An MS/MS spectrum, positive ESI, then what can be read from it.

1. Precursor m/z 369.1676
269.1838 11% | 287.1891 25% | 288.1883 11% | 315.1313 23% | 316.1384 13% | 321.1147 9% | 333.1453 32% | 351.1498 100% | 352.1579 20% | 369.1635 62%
Best ion formula, uncertain: C20H26NaO5+. Much of the strong signal is not assigned to this ion. Retention time: 5.5 min.

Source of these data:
Organism or sample type: Homo sapiens
Instrument: maXis
Sample metadata: extract: ethanol-water 1:1; clinical group: healthy; method: C18 reverse phase, ESI positive, maXis; material: facial skin swab
Title: Shiseido skin samples
